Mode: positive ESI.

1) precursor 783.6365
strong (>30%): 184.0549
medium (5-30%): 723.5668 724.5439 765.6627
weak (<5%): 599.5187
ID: Best ion formula, uncertain: C45H88N2O6P+. This scan alone may not settle the call. Some main peaks are unassigned, so the spectrum may be mixed. tR 1247 s.

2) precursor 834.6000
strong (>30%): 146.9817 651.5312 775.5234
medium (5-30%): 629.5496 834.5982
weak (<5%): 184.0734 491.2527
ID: Best ion formula, uncertain: C46H86NNaO8P+. Likely class: Glycerophospholipids. (p = 0.59). tR 1292 s.
Assigned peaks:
  146.9817 = C2H5NaO4P+
  629.5496 = C41H73O4+
  775.5234 = C43H77NaO8P+
  834.5982 = C46H86NNaO8P+ (precursor)

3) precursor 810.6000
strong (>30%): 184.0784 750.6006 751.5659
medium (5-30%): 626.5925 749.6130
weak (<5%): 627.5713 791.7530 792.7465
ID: Best ion formula, uncertain: C46H85NO8P+. tR 1269 s.

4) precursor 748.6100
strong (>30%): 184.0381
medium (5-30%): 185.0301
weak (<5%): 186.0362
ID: Best ion formula, uncertain: C42H85NO7P+. The selected precursor is its M+2 isotope peak. tR 1295 s.

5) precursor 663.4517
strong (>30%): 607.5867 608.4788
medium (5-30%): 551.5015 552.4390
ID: Ion formula C42H64O4P+; adduct and structure open. This scan alone may not settle the call. tR 1270 s.

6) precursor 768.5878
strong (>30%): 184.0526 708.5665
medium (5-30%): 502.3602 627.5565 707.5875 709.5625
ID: Best ion formula, uncertain: C44H83NO7P+. Likely class: Glycerophospholipids. This scan alone may not settle the call. (p = 0.78). tR 1218 s.
Assigned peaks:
  708.5665 = C42H79NO5P+

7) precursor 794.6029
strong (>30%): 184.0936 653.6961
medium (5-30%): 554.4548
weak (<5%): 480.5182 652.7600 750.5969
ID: Best ion formula, uncertain: C46H85NO7P+. This scan alone may not settle the call. tR 1268 s.

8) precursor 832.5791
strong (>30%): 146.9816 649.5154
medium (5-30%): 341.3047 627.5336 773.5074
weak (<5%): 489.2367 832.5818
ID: Tentatively the lipid PC 38:4 (C46H84NO8P, [M+Na]+). (p = 0.50). tR 1243 s.
Assigned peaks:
  146.9816 = C2H5NaO4P+
  341.3047 = C21H41O3+
  489.2367 = C25H39NaO6P+
  773.5074 = C43H75NaO8P+
  832.5818 = C46H84NNaO8P+ (precursor)

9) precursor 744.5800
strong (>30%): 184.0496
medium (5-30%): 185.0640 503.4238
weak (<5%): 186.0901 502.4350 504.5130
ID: Best ion formula, uncertain: C42H81NO7P+. The selected precursor is its M+2 isotope peak. (p = 0.57). tR 1201 s.

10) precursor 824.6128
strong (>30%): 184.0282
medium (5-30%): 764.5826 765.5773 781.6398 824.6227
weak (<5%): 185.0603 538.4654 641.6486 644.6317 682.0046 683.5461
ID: Best ion formula, uncertain: C47H87NO8P+. Likely class: Glycerophospholipids. This scan alone may not settle the call. (p = 0.80). tR 1298 s.
Assigned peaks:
  184.0282 = C8H9O3P+•
  185.0603 = C12H9O2+
  765.5773 = C45H82O7P+
  824.6227 = C47H87NO8P+ (precursor)

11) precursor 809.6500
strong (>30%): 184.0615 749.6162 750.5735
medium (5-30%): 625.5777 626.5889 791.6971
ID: Best ion formula, uncertain: C47H90N2O6P+. This scan alone may not settle the call. tR 1275 s.

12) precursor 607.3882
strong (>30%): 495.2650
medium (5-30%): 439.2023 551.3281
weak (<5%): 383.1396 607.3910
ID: Likely formula C38H55O4P ([M+H]+, ion C38H56O4P+). (p = 0.88). tR 1273 s.
Assigned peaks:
  439.2023 = C26H32O4P+
  495.2650 = C30H40O4P+
  551.3281 = C34H48O4P+
  607.3910 = C38H56O4P+ (precursor)
Candidates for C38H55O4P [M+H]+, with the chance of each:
  CC(C)(C)c1ccc(OP(=O)(Oc2ccc(C(C)(C)C)cc2C(C)(C)C)Oc2ccc(C(C)(C)C)cc2C(C)(C)C)cc1 (in silico) 0.16
  (2-tert-butylphenyl) bis(2,4-ditert-butylphenyl) phosphate, CC(C)(C)c1ccc(OP(=O)(Oc2ccccc2C(C)(C)C)Oc2ccc(C(C)(C)C)cc2C(C)(C)C)c(C(C)(C)C)c1 0.04
  other 0.80

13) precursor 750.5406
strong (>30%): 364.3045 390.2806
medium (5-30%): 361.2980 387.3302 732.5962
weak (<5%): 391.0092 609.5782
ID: Best ion formula, uncertain: C43H77NO7P+. This scan alone may not settle the call. tR 1221 s.

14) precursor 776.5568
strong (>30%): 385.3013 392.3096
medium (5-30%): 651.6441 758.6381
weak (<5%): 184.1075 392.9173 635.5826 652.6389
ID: Ion formula C45H79NO7P+; adduct and structure open. This scan alone may not settle the call. tR 1292 s.

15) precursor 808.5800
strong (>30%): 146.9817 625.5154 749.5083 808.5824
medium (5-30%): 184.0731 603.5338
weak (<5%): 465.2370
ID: Best ion formula, uncertain: C44H84NNaO8P+. (p = 0.64). tR 1266 s.
Assigned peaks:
  146.9817 = C2H5NaO4P+
  749.5083 = C41H75NaO8P+
  808.5824 = C44H84NNaO8P+ (precursor)

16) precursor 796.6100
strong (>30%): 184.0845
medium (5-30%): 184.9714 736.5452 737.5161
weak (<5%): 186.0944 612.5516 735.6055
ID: Best ion formula, uncertain: C46H85NO7P+. The selected precursor is its M+2 isotope peak. tR 1206 s.

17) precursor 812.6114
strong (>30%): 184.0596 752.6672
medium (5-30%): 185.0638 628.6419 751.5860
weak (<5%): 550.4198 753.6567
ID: Probably PC 38:3, C46H86NO8P, as [M+H]+. This scan alone may not settle the call. (p = 0.80). tR 1260 s.
Assigned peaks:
  184.0596 = C8H10NO4+
  751.5860 = C44H82NO6P+•

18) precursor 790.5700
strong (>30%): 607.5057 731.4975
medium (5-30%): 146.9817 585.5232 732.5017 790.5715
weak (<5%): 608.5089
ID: Likely formula C44H82NO7P ([M+Na]+, ion C44H82NNaO7P+). (p = 0.77). tR 1202 s.
Assigned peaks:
  146.9817 = C2H5NaO4P+
  731.4975 = C41H73NaO7P+
  790.5715 = C44H82NNaO7P+ (precursor)

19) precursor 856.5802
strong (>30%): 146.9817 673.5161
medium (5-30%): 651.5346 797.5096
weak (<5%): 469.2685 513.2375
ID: Tentatively the lipid PC 40:6 (C48H84NO8P, [M+Na]+). (p = 0.61). tR 1219 s.
Assigned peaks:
  146.9817 = C2H5NaO4P+
  513.2375 = C27H39NaO6P+
  651.5346 = C43H71O4+
  797.5096 = C45H75NaO8P+

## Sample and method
Mass spectrometer: LTQ Velos ETD
This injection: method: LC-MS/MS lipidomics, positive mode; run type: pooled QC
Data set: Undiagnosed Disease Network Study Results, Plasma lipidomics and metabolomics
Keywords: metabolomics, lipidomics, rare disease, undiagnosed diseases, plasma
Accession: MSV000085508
